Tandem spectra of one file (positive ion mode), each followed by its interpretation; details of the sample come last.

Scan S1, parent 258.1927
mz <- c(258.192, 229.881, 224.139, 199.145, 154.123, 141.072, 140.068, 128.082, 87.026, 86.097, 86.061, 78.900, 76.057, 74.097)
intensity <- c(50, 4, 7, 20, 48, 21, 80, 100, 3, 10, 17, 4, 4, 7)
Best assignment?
C11H24N5O2+; most likely C11H23N5O2 as [M+H]+. No structure assigned. RT 42 s.
Peaks: 74.097 = C4H12N+; 86.061 = C4H8NO+; 86.097 = C5H12N+; 128.082 = C5H10N3O+; 154.123 = C9H16NO+; 199.145 = C10H19N2O2+ loss of CH5N3; 258.192 = C11H24N5O2+ precursor
Structure candidates for C11H23N5O2 [M+H]+, most likely first: 12% CC(C)CC(NC(=O)CCCN=C(N)N)C(N)=O (in silico); 5% CCC(C)C(NC(=O)CCCN=C(N)N)C(N)=O (in silico); 83% none of these

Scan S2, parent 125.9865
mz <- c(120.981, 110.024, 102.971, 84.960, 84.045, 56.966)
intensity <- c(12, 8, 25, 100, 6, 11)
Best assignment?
Probably not a sample metabolite as such: calcium adduct ion, CaC3H4NO2+. RT 38 s.

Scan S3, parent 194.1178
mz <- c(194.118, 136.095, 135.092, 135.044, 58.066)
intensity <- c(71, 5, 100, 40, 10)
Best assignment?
Ion formula probably C11H16NO2+. RT 39 s.

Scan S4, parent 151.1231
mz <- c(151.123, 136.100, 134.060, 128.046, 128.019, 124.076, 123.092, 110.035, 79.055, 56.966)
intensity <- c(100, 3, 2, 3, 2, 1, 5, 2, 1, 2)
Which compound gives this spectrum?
C9H15N2+; most likely C9H14N2 as [M+H]+. No structure assigned. RT 37 s.

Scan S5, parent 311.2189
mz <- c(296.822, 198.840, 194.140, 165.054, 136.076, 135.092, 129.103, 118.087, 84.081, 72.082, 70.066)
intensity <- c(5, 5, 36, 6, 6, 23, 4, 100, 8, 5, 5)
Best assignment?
Ion formula probably C14H27N6O2+. Another ion of the same compound would help confirm this. RT 35 s.
Peaks: 70.066 = C4H8N+; 72.082 = C4H10N+; 84.081 = C5H10N+; 118.087 = C5H12NO2+; 135.092 = C8H11N2+; 136.076 = C8H10NO+; 194.140 = C9H16N5+

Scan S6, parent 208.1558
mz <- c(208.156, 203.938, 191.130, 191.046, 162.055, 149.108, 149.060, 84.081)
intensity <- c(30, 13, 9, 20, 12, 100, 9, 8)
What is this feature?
C10H18N5+; most likely C10H17N5 as [M+H]+. No structure assigned. RT 41 s.
Peaks: 84.081 = C5H10N+; 149.108 = C9H13N2+ loss of CH5N3; 191.130 = C10H15N4+ loss of NH3; 208.156 = C10H18N5+ precursor
Structure candidates for C10H17N5 [M+H]+, most likely first: 16% 2-[4-(pyridin-2-ylamino)butyl]guanidine, NC(N)=NCCCCNc1ccccn1; 3% Cc1cc(N)nc(CCCN=C(N)N)c1 (in silico); 81% none of these

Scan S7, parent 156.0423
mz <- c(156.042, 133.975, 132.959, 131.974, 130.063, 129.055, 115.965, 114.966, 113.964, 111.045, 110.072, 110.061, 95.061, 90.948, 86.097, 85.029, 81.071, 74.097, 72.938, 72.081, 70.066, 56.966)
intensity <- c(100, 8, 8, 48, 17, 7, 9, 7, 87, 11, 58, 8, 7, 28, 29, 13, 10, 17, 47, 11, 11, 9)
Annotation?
Low-mass fragments fit 111.045 C6H7O2+, 85.029 C4H5O2+, 72.081 C4H10N+. No confident formula. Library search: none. RT 35 s.

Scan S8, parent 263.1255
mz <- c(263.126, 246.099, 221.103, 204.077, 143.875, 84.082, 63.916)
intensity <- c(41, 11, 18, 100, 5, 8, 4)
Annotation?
Ion formula probably C13H20NaO4+. Another ion of the same compound would help confirm this. RT 37 s.
Peaks: 204.077 = C10H13NaO3+•; 263.126 = C13H20NaO4+ precursor

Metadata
Sample origin: Rattus norvegicus
MS platform: Q Exactive
Study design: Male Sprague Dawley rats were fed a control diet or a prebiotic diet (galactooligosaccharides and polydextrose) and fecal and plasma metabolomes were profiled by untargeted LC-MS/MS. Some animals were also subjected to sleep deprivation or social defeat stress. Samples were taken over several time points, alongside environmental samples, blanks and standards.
Time: time point 4
Latitude and longitude as deposited: 42.06 N, 87.67 W
Method: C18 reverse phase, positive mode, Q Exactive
Extract: methanol-water methanol-water (1:1)
Treatment: control diet
Strain: Sprague Dawley
Material: feces
Sleep: sleep deprivation
Dataset: ONR Primary - Stool and Plasma
Accession: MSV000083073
